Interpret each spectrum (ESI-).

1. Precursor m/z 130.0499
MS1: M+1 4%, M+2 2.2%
130.0499   12.2% C5H8NO3- precursor
89.0133   1.3%
86.0599   6.2% C4H8NO- loss of CO2
74.0236   100.0% C2H4NO2- loss of C3H4O
65.0133   1.2%
Result: C5H8NO3-; most likely C5H9NO3 as [M-H]-. No structure assigned. Elutes at 5.9 min. CE 35.
Candidates for C5H9NO3 [M-H]-, with the chance of each: 4-hydroxyproline, O=C(O)C1CC(O)CN1: 14%; something else: 86%

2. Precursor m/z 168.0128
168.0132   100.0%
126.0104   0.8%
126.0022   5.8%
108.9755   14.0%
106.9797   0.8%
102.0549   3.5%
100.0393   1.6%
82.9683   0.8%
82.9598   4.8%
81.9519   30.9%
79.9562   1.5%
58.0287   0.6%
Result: Reads as inorganic or metal-containing ion. Elutes at 5.9 min. CE 35.

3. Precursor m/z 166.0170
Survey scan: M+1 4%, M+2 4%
166.0172   100.0% C4H8NO4S- precursor
124.0063   5.8% C2H6NO3S- taurine
106.9797   13.4% C2H3O3S- loss of C2H5NO
102.0549   3.7% C4H8NO2- loss of O2S
100.0392   2.2% C4H6NO2- loss of H2O2S
80.9640   5.3% HO3S- loss of C4H7NO
79.9561   29.9%
58.0287   0.6%
Result: [M-H]- of C4H9NO4S, probably N-Acetyltaurine, CC(=O)NCCS(=O)(=O)O. Elutes at 5.9 min. CE 35.
Candidates for C4H9NO4S [M-H]-, with the chance of each: N-Acetyltaurine, CC(=O)NCCS(=O)(=O)O: 75%; something else: 25%

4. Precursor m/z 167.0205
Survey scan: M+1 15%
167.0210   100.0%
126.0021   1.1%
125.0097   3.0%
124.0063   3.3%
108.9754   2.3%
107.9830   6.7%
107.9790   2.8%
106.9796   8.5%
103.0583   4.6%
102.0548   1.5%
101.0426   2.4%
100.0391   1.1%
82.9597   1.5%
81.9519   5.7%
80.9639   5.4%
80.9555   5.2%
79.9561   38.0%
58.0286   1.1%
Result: Reads as inorganic or metal-containing ion. Elutes at 5.9 min. CE 35.

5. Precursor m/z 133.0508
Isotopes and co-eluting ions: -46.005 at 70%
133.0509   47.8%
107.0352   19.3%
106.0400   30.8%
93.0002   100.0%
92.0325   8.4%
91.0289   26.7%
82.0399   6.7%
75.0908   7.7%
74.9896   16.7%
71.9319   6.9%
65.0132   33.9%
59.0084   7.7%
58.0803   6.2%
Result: Tentative composition C6H5N4-. Elutes at 5.9 min. CE 35.

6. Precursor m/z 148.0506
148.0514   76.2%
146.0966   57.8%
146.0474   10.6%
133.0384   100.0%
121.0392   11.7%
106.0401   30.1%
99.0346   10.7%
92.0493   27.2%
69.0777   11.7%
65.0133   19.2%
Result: Losses from the precursor: HCN to 121.0392, C2H2O to 106.0401. Low-mass fragments fit 106.0401 C5H4N3-, 92.0493 C6H6N-. Elutes at 5.9 min. CE 35.

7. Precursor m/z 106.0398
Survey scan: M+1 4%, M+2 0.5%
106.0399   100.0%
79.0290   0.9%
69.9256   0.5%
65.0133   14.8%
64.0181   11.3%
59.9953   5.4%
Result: Low-mass fragments fit 79.0290 C4H3N2-, 64.0181 C4H2N-. Elutes at 6.0 min. CE 35.

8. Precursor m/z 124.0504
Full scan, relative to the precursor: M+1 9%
124.0505   77.7% C5H6N3O- precursor
82.0478   3.4%
82.0398   13.7% C3H4N3- loss of C2H2O
82.0286   7.4% C4H4NO- loss of CH2N2
81.0446   100.0% C4H5N2- loss of HNCO
79.9561   8.3%
75.0087   3.1%
74.9275   4.3%
68.8792   3.6%
61.9871   7.3%
Result: C5H6N3O-; most likely C5H7N3O as [M-H]-. No structure assigned. Elutes at 6.0 min. CE 35.

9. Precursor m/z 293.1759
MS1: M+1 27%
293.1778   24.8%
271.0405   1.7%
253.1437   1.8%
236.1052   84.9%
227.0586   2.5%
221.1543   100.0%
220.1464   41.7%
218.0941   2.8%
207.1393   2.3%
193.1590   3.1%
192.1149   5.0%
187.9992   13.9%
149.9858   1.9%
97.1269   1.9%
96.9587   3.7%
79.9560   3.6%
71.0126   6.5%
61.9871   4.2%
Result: Composition C17H25O4-; not identified further. This scan alone may not settle the call. Elutes at 6.0 min. CE 35.

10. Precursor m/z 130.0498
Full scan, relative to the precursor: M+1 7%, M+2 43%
130.0499   13.4% C5H8NO3- precursor
103.0291   1.7%
89.0133   4.3%
86.0600   7.5% C4H8NO- loss of CO2
74.0236   100.0% C2H4NO2- loss of C3H4O
65.0133   9.9%
Result: C5H8NO3-; most likely C5H9NO3 as [M-H]-. No structure assigned. Elutes at 6.0 min. CE 35.
Candidates for C5H9NO3 [M-H]-, with the chance of each: 4-hydroxyproline, O=C(O)C1CC(O)CN1: 14%; something else: 86%

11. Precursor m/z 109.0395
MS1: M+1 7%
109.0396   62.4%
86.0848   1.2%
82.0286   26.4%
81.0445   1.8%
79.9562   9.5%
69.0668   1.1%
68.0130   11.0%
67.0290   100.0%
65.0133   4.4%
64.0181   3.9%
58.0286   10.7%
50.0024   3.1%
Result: Losses from the precursor: HCN to 82.0286, C2H2O to 67.0290. Low-mass fragments fit 82.0286 C4H4NO-, 68.0130 C3H2NO-, 67.0290 C3H3N2-. Elutes at 6.1 min. CE 35.

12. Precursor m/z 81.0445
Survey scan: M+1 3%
81.0446   100.0% C4H5N2- precursor
75.0675   0.5%
65.0133   17.4% C3HN2- loss of CH4
64.0181   5.0% C4H2N- loss of NH3
Result: C4H5N2-; most likely C4H6N2 as [M-H]-. No structure assigned. Elutes at 6.1 min. CE 35.

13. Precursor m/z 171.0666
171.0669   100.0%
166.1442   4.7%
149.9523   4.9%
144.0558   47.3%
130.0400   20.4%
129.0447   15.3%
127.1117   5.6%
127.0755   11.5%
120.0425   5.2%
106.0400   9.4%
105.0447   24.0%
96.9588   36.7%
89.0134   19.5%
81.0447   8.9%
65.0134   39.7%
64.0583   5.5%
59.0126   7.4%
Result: Low-mass fragments fit 130.0400 C7H4N3-, 129.0447 C8H5N2-, 127.0755 C7H11O2-, 81.0447 C4H5N2-. The spectrum may be mixed. Elutes at 6.1 min. CE 35.

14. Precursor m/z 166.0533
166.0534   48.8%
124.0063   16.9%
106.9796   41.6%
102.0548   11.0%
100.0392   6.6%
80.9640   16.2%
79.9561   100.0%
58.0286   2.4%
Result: Reads as inorganic or metal-containing ion. This scan alone may not settle the call. The spectrum may be mixed. Elutes at 6.2 min. CE 35.

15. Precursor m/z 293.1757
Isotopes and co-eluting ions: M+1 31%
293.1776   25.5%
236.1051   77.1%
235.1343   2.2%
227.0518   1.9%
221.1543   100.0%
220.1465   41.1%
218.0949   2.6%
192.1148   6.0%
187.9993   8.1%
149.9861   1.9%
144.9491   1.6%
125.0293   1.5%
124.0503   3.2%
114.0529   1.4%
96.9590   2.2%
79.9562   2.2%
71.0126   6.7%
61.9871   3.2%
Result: Composition C17H25O4-; not identified further. This scan alone may not settle the call. Elutes at 6.2 min. CE 35.

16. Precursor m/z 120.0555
120.0556   100.0% C6H6N3- precursor
110.9044   1.7%
104.8607   1.6%
103.9192   2.1%
93.0446   3.4% C5H5N2- loss of HCN
82.0203   2.0%
79.0290   4.3% C4H3N2- loss of C2H3N
65.9973   2.8%
65.0134   3.4% C3HN2- loss of C3H5N
Result: C6H6N3-; most likely C6H7N3 as [M-H]-. No structure assigned. Elutes at 6.2 min. CE 35.

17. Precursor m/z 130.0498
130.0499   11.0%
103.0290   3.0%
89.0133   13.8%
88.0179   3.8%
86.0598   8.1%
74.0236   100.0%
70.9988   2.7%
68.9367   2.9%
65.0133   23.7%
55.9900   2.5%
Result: Low-mass fragments fit 86.0598 C4H8NO-, 74.0236 C2H4NO2-. Possible markers: 74.0236 (glycinate). Elutes at 6.2 min. CE 35.

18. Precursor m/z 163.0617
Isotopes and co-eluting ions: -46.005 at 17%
163.0611   44.3% C7H7N4O- precursor
147.0302   5.7%
140.9773   21.2%
136.0506   22.3% C6H6N3O- loss of HCN
135.0443   6.2%
124.0504   8.3% C5H6N3O- loss of C2HN
122.9665   30.9%
121.0509   100.0% C5H5N4- loss of C2H2O
120.0557   12.7% C6H6N3- loss of HNCO
120.0438   14.3%
109.0398   6.9% C5H5N2O- loss of C2H2N2
95.0603   6.6% C5H7N2- loss of C2N2O
82.0399   29.8% C3H4N3- loss of C4H3NO
81.0446   12.4% C4H5N2- loss of C3H2N2O
66.0087   9.6%
65.0134   12.5% C3HN2- loss of C4H6N2O
61.9872   12.1%
56.9946   77.3%
Result: Tentative composition C7H7N4O-. This ion alone may not settle the call. Elutes at 6.3 min. CE 35.

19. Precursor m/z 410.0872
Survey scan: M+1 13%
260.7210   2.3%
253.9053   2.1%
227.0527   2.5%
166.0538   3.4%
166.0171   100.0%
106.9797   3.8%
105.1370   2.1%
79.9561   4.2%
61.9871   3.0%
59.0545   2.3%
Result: No annotation. Elutes at 6.3 min. CE 35.

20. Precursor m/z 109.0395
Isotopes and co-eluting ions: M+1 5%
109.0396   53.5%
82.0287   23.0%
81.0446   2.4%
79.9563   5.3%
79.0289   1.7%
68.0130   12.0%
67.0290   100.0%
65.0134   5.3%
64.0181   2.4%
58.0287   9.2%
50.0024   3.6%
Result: Losses from the precursor: HCN to 82.0287, C2H2O to 67.0290. Low-mass fragments fit 82.0287 C4H4NO-, 68.0130 C3H2NO-, 67.0290 C3H3N2-. Elutes at 6.3 min. CE 35.

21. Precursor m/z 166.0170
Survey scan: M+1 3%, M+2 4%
166.0172   100.0% C4H8NO4S- precursor
124.0063   6.1% C2H6NO3S- taurine
106.9797   13.4% C2H3O3S- loss of C2H5NO
102.0549   3.6% C4H8NO2- loss of O2S
100.0392   2.1% C4H6NO2- loss of H2O2S
80.9640   6.3% HO3S- loss of C4H7NO
79.9561   37.8%
58.0286   0.7%
Result: [M-H]- of C4H9NO4S, probably N-Acetyltaurine, CC(=O)NCCS(=O)(=O)O. Class: Organic sulfonic acids and derivatives. Elutes at 6.3 min. CE 35.
Candidates for C4H9NO4S [M-H]-, with the chance of each: N-Acetyltaurine, CC(=O)NCCS(=O)(=O)O: 75%; something else: 25%

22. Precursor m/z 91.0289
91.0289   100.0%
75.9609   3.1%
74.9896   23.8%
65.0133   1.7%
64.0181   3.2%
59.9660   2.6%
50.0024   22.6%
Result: Losses from the precursor: HCN to 64.0181. Low-mass fragments fit 64.0181 C4H2N-. Elutes at 6.3 min. CE 35.

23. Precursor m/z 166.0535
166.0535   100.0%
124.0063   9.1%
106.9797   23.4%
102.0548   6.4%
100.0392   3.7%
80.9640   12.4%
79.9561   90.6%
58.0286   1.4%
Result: Reads as inorganic or metal-containing ion. This scan alone may not settle the call. The spectrum may be mixed. Elutes at 6.4 min. CE 35.

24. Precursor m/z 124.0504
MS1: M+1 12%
124.0506   61.6% C5H6N3O- precursor
82.0399   8.3% C3H4N3- loss of C2H2O
82.0374   1.9%
82.0285   4.0%
81.0446   100.0% C4H5N2- loss of HNCO
75.0601   1.6%
71.9917   2.2%
69.8780   1.9%
69.0905   2.0%
69.0133   1.7%
68.9903   1.8%
53.9645   1.7%
51.9026   1.7%
Result: C5H6N3O-; most likely C5H7N3O as [M-H]-. No structure assigned. Elutes at 6.4 min. CE 35.

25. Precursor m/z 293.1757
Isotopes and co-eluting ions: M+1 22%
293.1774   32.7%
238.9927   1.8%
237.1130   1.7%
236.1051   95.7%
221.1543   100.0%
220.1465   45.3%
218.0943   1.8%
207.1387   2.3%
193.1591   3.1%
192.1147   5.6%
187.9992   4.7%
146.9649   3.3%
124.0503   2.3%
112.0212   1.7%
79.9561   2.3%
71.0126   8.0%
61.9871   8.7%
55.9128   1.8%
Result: Composition C17H25O4-; not identified further. This scan alone may not settle the call. Elutes at 6.4 min. CE 35.

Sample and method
Instrument: Q Exactive
Material: standard mix of compounds in water
Method: HILIC negative mode DDA
Run type: standard
Sample: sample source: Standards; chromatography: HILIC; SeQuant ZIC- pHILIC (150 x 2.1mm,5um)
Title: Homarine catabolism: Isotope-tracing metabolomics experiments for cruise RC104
